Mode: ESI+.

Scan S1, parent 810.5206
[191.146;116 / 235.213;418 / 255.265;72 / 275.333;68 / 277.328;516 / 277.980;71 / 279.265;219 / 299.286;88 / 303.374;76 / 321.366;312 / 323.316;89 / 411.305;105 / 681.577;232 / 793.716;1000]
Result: Composition C40H76NO15+; not identified further. A better scan would help confirm this. Some main peaks are unassigned, so the spectrum may be mixed. Eluted at 15.0 min.

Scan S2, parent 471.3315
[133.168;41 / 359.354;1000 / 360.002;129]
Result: Composition C26H47O7+; not identified further. A better scan would help confirm this. Eluted at 15.0 min.

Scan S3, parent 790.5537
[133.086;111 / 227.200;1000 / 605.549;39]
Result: [M+NH4]+ of C38H76O15; a weak lead is CCCCCCCCCCCC(=O)OCCOCCOCCOCCOCCOCCOCCOCCOCCOCCOCCOCCOCCO or something close to it. A better scan would help confirm this. Eluted at 15.0 min.
Annotated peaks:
m/z 227.200 C14H27O2+
m/z 133.086 C6H13O3+
Ranked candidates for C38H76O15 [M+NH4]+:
CCCCCCCCCCCC(=O)OCCOCCOCCOCCOCCOCCOCCOCCOCCOCCOCCOCCOCCO: 0.65
not listed: 0.35

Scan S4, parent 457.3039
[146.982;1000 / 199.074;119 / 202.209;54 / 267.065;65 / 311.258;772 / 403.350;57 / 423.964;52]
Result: Ranked ion formulas (unconfirmed): C23H47NaO5P+ (score 0.11, explains 70%). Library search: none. Eluted at 15.1 min.

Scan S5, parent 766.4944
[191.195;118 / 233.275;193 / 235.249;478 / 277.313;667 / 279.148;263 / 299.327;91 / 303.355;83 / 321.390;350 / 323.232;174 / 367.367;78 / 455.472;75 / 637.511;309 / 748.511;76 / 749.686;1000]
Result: Composition C38H72NO14+; not identified further. A better scan would help confirm this. Some main peaks are unassigned, so the spectrum may be mixed. Eluted at 15.2 min.

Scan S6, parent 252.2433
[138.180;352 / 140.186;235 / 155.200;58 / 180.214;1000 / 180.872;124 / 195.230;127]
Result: Composition C15H30N3+; not identified further. A better scan would help confirm this. Some main peaks are unassigned, so the spectrum may be mixed. Eluted at 15.3 min.

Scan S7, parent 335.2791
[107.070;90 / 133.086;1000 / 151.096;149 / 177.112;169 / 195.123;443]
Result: [M+H]+ of C18H38O5; a weak lead is 2-[2-[2-(2-decoxyethoxy)ethoxy]ethoxy]ethanol, CCCCCCCCCCOCCOCCOCCOCCO or something close to it. Eluted at 15.4 min.
Annotated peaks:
m/z 195.123 C8H19O5+
m/z 151.096 C6H15O4+
m/z 107.070 C4H11O3+
Ranked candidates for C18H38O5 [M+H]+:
2-[2-[2-(2-decoxyethoxy)ethoxy]ethoxy]ethanol, CCCCCCCCCCOCCOCCOCCOCCO: 0.63
2-[2-[2-[2-(8-methylnonoxy)ethoxy]ethoxy]ethoxy]ethanol, CC(C)CCCCCCCOCCOCCOCCOCCO: 0.05
not listed: 0.32

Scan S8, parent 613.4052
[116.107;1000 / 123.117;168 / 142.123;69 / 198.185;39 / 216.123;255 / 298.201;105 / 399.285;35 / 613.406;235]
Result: Likely formula C32H56N2O9 ([M+H]+, ion C32H57N2O9+). Eluted at 15.4 min.
Annotated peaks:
m/z 613.406 C32H57N2O9+ (precursor)
m/z 298.201 C16H28NO4+
m/z 216.123 C10H18NO4+
m/z 142.123 C8H16NO+
m/z 123.117 C9H15+
m/z 116.107 C6H14NO+

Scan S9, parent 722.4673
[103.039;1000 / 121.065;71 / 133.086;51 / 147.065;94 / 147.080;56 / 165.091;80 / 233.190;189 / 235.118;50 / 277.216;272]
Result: Tentatively CC(C)(C)CC(C)(C)c1ccc(OCCOCCOCCOCCOCCOCCOCCOCCOCCOCCOCC(=O)O)cc1 (C36H64O13, [M+NH4]+). Eluted at 15.5 min.
Annotated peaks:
m/z 277.216 C18H29O2+
m/z 235.118 C10H19O6+
m/z 233.190 C16H25O+
m/z 165.091 C10H13O2+
m/z 147.080 C10H11O+
m/z 147.065 C6H11O4+
m/z 133.086 C6H13O3+
m/z 121.065 C8H9O+
m/z 103.039 C4H7O3+
Ranked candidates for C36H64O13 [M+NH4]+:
CC(C)(C)CC(C)(C)c1ccc(OCCOCCOCCOCCOCCOCCOCCOCCOCCOCCOCC(=O)O)cc1: 0.54
CCCCCCCCc1ccc(OCCOCCOCCOCCOCCOCCOCCOCCOCCOCCOCC(=O)O)cc1: 0.14
not listed: 0.32

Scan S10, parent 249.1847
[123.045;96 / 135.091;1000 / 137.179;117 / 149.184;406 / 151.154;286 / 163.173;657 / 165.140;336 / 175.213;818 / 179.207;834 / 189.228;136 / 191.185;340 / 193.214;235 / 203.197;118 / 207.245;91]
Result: Composition C16H25O2+; not identified further. A better scan would help confirm this. Some main peaks are unassigned, so the spectrum may be mixed. Eluted at 15.5 min.

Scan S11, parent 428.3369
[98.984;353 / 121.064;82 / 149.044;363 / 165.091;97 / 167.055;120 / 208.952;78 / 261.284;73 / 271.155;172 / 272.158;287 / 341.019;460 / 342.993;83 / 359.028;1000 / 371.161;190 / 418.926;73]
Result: Reads as siloxane background ion. Eluted at 15.6 min.

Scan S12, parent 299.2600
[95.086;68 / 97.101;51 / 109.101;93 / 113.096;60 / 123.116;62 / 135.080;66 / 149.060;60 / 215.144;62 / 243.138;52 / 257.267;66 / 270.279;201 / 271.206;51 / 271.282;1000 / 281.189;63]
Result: Small ions: 113.096 C7H13O+, 109.101 C8H13+, 97.101 C7H13+, 95.086 C7H11+. No formula scored well. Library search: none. Eluted at 15.7 min.

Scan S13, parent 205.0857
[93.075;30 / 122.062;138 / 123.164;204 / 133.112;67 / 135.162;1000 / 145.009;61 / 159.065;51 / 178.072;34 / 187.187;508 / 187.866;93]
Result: Composition C12H13O3+; not identified further. A better scan would help confirm this. Some main peaks are unassigned, so the spectrum may be mixed. Eluted at 15.7 min.

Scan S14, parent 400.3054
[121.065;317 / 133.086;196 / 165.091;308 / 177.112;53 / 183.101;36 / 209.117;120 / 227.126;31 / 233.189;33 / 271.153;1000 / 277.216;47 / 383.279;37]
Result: Likely Triton X-45(n=4), CC(C)(C)CC(C)(C)c1ccc(OCCOCCOCCOCCO)cc1 (C22H38O5, [M+NH4]+). Eluted at 15.7 min.
Annotated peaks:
m/z 271.153 C14H23O5+ (piece *c1ccc(OCCOCCOCCOCCO)cc1)
m/z 209.117 C12H17O3+
m/z 165.091 C10H13O2+
m/z 121.065 C8H9O+
Ranked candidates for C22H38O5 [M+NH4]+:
Triton X-45(n=4), CC(C)(C)CC(C)(C)c1ccc(OCCOCCOCCOCCO)cc1: 0.74
CCCCCC(C)(C)c1ccc(OCCOCCOCCOCCO)cc1: 0.04
not listed: 0.22

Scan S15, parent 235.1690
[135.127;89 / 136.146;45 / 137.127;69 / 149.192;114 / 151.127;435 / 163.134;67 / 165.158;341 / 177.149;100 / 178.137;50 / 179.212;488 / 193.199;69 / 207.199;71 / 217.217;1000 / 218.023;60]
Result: Composition C15H23O2+; not identified further. A better scan would help confirm this. Some main peaks are unassigned, so the spectrum may be mixed. Eluted at 15.7 min.

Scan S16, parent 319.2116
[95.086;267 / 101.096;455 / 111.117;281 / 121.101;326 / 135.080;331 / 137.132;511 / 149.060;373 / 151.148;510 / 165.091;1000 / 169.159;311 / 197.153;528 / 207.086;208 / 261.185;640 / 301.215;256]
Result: Small ions: 169.159 C11H21O+, 151.148 C11H19+, 137.132 C10H17+, 111.117 C8H15+, 101.096 C6H13O+, 95.086 C7H11+. Ranked ion formulas (unconfirmed): C17H27N4O2+ (score 0.10, explains 92%). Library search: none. Eluted at 15.8 min.

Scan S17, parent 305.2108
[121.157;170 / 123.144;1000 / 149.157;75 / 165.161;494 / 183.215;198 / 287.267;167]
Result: Composition C19H29O3+; not identified further. A better scan would help confirm this. Some main peaks are unassigned, so the spectrum may be mixed. Eluted at 15.8 min.

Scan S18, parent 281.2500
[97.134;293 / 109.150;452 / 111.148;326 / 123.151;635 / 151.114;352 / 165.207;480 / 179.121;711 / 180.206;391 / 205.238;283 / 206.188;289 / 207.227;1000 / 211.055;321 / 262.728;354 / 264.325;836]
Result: No formula scored well. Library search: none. Eluted at 15.8 min.

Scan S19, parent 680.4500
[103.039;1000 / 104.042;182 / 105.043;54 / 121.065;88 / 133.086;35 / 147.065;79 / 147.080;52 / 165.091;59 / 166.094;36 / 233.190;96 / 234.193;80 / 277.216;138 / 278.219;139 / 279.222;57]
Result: Tentative composition C34H64NO12+. What was isolated is the M+2 isotope of that ion. Eluted at 15.9 min.

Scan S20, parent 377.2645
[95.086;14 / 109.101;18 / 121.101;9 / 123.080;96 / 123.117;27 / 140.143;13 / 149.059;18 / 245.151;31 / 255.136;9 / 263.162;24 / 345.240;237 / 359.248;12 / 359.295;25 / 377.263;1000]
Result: Neutral losses: CH4O to 345.240. Small ions: 140.143 C9H18N+, 123.117 C9H15+, 109.101 C8H13+, 95.086 C7H11+. Ranked ion formulas (unconfirmed): C18H37N2O6+ (score 0.35, explains 76%). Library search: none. Eluted at 15.9 min.

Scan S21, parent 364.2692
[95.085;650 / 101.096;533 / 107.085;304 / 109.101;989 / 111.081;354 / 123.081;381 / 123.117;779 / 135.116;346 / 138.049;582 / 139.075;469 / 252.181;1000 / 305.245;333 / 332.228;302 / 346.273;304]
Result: Ranked ion formulas (unconfirmed): C18H38NO6+ (score 0.57, explains 61%). Under C18H38NO6+: fragment formulas: 252.181 C11H26NO5+, 139.075 C8H11O2+, 135.116 C10H15+, 123.117 C9H15+, 123.081 C8H11O+, 111.081 C7H11O+, 109.101 C8H13+, 107.085 C8H11+, 101.096 C6H13O+, 95.085 C7H11+. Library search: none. Eluted at 15.9 min.

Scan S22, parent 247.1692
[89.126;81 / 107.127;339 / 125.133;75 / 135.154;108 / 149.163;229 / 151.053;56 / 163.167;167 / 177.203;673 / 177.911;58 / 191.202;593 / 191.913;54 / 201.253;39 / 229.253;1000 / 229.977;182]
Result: Composition C16H23O2+; not identified further. A better scan would help confirm this. Some main peaks are unassigned, so the spectrum may be mixed. Eluted at 15.9 min.

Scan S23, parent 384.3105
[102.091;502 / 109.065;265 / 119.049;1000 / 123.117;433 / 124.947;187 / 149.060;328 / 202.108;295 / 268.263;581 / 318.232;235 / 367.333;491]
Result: Tentative composition C22H42NO4+. Eluted at 16.0 min.
Annotated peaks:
m/z 268.263 C17H34NO+
m/z 202.108 C9H16NO4+
m/z 149.060 C9H9O2+
m/z 123.117 C9H15+
m/z 119.049 C8H7O+
m/z 109.065 C7H9O+
m/z 102.091 C5H12NO+

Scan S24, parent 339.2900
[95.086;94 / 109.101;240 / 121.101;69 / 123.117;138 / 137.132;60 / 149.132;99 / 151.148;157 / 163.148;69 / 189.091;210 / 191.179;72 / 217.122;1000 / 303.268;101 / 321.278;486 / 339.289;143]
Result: Composition C21H39O3+; not identified further. Eluted at 16.1 min.

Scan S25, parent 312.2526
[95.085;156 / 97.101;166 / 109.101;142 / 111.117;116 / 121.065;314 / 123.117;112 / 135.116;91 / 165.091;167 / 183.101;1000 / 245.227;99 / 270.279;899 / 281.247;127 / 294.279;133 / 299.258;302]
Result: Tentative composition C18H34NO3+. A better scan would help confirm this. Eluted at 16.1 min.
Annotated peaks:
m/z 183.101 C10H15O3+
m/z 165.091 C10H13O2+
m/z 135.116 C10H15+
m/z 123.117 C9H15+
m/z 121.065 C8H9O+
m/z 111.117 C8H15+
m/z 109.101 C8H13+
m/z 97.101 C7H13+
m/z 95.085 C7H11+

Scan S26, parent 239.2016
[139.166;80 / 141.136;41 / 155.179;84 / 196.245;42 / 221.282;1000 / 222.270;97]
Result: Tentative composition C15H27O2+. A better scan would help confirm this. Some main peaks are unassigned, so the spectrum may be mixed. Eluted at 16.3 min.

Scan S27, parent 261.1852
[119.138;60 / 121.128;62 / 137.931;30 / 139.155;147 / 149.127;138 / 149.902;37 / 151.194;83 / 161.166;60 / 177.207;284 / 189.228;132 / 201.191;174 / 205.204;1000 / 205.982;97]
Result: Composition C17H25O2+; not identified further. A better scan would help confirm this. Some main peaks are unassigned, so the spectrum may be mixed. Eluted at 16.3 min.

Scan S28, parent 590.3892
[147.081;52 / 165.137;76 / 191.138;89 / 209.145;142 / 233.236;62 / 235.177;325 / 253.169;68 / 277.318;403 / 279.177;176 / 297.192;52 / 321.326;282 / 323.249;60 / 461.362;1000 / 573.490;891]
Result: Composition C30H56NO10+; not identified further. A better scan would help confirm this. Some main peaks are unassigned, so the spectrum may be mixed. Eluted at 16.4 min.

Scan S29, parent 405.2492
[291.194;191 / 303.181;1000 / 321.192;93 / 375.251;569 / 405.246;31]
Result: Ranked ion formulas (unconfirmed): C21H33N4O4+ (score 0.20, explains 100%). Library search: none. Eluted at 16.5 min.

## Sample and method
Species: Homo sapiens
MS platform: LTQ Orbitrap Velos
Run details: treatment: icMERS-CoV infection; method: lipidomics LC-MS/MS positive mode, HSS T3 column, LTQ Orbitrap Velos; time: 48 h; material: primary human airway epithelial cells
Project: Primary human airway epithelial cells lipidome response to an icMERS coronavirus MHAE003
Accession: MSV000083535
